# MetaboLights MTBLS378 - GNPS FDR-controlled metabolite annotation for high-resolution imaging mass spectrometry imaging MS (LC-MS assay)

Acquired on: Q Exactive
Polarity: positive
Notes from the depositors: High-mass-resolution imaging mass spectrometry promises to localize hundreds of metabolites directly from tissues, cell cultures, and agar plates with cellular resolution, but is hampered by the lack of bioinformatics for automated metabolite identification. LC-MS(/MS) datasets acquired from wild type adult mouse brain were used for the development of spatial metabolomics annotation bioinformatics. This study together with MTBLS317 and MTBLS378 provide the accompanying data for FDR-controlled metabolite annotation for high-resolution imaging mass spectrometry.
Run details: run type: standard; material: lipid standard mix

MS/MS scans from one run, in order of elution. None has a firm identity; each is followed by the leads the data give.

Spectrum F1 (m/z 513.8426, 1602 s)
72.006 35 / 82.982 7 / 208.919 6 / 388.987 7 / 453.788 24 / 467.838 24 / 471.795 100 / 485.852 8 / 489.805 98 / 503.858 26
Reads as inorganic or metal-containing ion. (p = 0.80)

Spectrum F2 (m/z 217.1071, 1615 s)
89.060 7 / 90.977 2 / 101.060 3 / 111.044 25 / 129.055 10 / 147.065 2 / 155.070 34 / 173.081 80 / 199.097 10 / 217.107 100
Neutral losses: H2O to 199.097. Best ion formula, uncertain: C10H17O5+. A better scan would help confirm this. (p = 0.70).
Candidates for C10H16O5 [M+H]+, with the chance of each: Lactone G (AA-DEG), O=C1CCCCC(=O)OCCOCCO1, p=0.39; none of these, p=0.61

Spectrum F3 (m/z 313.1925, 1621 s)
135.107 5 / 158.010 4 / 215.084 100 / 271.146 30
Best ion formula, uncertain: C19H25N2O2+. Much of the strong signal is not assigned to this ion.

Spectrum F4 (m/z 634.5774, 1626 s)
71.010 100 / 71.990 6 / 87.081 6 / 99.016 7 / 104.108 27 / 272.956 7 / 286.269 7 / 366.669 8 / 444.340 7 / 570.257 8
By mass alone: 104.108 C5H14NO+, 87.081 C5H11O+.

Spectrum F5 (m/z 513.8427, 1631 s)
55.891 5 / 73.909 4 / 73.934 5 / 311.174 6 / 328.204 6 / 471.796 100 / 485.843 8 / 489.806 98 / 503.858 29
Reads as inorganic or metal-containing ion. (p = 0.80)

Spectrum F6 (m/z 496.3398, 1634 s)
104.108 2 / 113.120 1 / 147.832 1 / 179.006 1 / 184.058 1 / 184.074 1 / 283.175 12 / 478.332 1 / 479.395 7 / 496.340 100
Best ion formula, uncertain: C24H51NO7P+. A better scan would help confirm this.

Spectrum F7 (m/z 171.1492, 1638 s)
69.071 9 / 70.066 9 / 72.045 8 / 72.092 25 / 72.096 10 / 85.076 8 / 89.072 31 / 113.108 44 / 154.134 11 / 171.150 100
C9H19N2O+; most likely C9H18N2O as [M+H]+. No structure assigned. A better scan would help confirm this. (p = 0.72)

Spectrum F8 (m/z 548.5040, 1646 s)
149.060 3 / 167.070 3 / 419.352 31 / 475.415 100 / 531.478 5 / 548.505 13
[M+NH4]+ of C35H62O3; probably Irganox 1076, CCCCCCCCCCCCCCCCCCOC(=O)CCc1cc(C(C)(C)C)c(O)c(C(C)(C)C)c1 or a near isomer. Class: Fatty Acyls. (p = 0.76).
Candidates for C35H62O3 [M+NH4]+, with the chance of each: Irganox 1076, CCCCCCCCCCCCCCCCCCOC(=O)CCc1cc(C(C)(C)C)c(O)c(C(C)(C)C)c1, p=0.76; octadecyl 3-(2,3-ditert-butyl-4-hydroxyphenyl)propanoate, CCCCCCCCCCCCCCCCCCOC(=O)CCc1ccc(O)c(C(C)(C)C)c1C(C)(C)C, p=0.03; none of these, p=0.21

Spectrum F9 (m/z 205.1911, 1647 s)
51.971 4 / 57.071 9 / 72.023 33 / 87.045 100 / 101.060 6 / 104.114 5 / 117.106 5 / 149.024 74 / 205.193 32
Not annotated.

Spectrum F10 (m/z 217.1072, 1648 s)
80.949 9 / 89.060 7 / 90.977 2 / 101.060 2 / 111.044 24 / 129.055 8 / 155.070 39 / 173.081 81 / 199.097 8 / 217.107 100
Assigned ions: 173.081 C8H13O4+, 155.070 C8H11O3+. C10H17O5+; most likely C10H16O5 as [M+H]+. No structure assigned. (p = 0.78).
Candidates, with the chance of each: Lactone G (AA-DEG), O=C1CCCCC(=O)OCCOCCO1 as [M+H]+, p=0.29; bis(2-hydroxyethyl) hexanedioate, O=C(CCCCC(=O)OCCO)OCCO as [M+H-H2O]+, p=0.05; none of these, p=0.66

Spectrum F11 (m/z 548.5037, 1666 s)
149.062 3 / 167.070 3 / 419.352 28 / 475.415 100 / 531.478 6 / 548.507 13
[M+NH4]+ of C35H62O3; probably Irganox 1076, CCCCCCCCCCCCCCCCCCOC(=O)CCc1cc(C(C)(C)C)c(O)c(C(C)(C)C)c1 or a near isomer. (p = 0.75).
Candidates for C35H62O3 [M+NH4]+, with the chance of each: Irganox 1076, CCCCCCCCCCCCCCCCCCOC(=O)CCc1cc(C(C)(C)C)c(O)c(C(C)(C)C)c1, p=0.75; octadecyl 3-(2,3-ditert-butyl-4-hydroxyphenyl)propanoate, CCCCCCCCCCCCCCCCCCOC(=O)CCc1ccc(O)c(C(C)(C)C)c1C(C)(C)C, p=0.03; none of these, p=0.22

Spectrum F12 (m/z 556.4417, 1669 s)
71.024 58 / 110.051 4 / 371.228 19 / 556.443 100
Best ion formula, uncertain: C28H62NO9+. A better scan would help confirm this.

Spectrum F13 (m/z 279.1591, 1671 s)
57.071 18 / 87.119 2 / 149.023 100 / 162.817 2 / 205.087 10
Fragment formulas: 149.023 C8H5O3+, 57.071 C4H9+. C16H23O4+; most likely C16H22O4 as [M+H]+. No structure assigned. (p = 1.00).
Candidates for C16H22O4 [M+H]+, with the chance of each: Dibutyl phthalate, CCCCOC(=O)c1ccccc1C(=O)OCCCC, p=0.30; Diisobutyl phthalate, CC(C)COC(=O)c1ccccc1C(=O)OCC(C)C, p=0.07; none of these, p=0.63

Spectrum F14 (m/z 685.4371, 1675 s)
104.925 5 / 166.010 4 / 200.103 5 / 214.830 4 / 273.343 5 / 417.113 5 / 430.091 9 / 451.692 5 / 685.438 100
Best ion formula, uncertain: C42H63NaO4P+. Another ion of the same compound would help confirm this.

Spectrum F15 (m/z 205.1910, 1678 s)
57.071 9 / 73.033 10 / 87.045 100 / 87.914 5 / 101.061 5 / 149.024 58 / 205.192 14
No annotation.

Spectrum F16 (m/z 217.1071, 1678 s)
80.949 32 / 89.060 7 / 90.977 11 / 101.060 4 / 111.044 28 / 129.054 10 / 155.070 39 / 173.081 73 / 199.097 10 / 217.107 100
Neutral losses: H2O to 199.097. C10H17O5+; most likely C10H16O5 as [M+H]+. No structure assigned. (p = 0.78).
Candidates, with the chance of each: Lactone G (AA-DEG), O=C1CCCCC(=O)OCCOCCO1 as [M+H]+, p=0.29; bis(2-hydroxyethyl) hexanedioate, O=C(CCCCC(=O)OCCO)OCCO as [M+H-H2O]+, p=0.05; none of these, p=0.66

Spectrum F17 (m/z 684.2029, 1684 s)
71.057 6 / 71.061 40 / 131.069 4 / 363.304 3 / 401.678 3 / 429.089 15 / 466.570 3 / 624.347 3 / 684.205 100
Reads as siloxane background ion. A better scan would help confirm this. (p = 0.90)

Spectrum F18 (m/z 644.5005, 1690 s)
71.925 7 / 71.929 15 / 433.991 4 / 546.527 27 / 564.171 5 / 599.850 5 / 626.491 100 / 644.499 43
Candidate ion formulas, none certain: C38H66N3O5+ (35% of fragment height).

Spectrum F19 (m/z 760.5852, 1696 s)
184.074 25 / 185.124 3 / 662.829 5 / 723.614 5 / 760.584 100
C42H83NO8P+; most likely C42H82NO8P as [M+H]+. No structure assigned. A better scan would help confirm this. (p = 0.71)

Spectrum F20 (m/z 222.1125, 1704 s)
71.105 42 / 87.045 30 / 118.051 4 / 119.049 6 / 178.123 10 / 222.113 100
Neutral losses: CO2 to 178.123. C12H16NO3+; most likely C12H15NO3 as [M+H]+. No structure assigned. A better scan would help confirm this. (p = 0.77)

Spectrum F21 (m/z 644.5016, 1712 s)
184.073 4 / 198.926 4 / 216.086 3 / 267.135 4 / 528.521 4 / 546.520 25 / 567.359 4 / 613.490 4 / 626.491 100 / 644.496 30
Neutral losses: H2O to 626.491. Probably CerP 36:2;O2, C36H70NO6P, as [M+H]+. A better scan would help confirm this. (p = 0.74)

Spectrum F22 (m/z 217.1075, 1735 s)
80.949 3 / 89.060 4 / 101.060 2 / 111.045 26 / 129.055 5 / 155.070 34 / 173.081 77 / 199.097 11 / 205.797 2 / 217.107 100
Neutral losses: H2O to 199.097. Best ion formula, uncertain: C10H17O5+. A better scan would help confirm this. (p = 0.78).
Candidates for C10H16O5 [M+H]+, with the chance of each: Lactone G (AA-DEG), O=C1CCCCC(=O)OCCOCCO1, p=0.45; none of these, p=0.55

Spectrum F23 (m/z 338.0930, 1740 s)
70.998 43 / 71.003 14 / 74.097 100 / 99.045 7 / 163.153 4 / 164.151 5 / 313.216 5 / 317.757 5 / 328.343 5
By mass alone: 99.045 C5H7O2+, 74.097 C4H12N+.
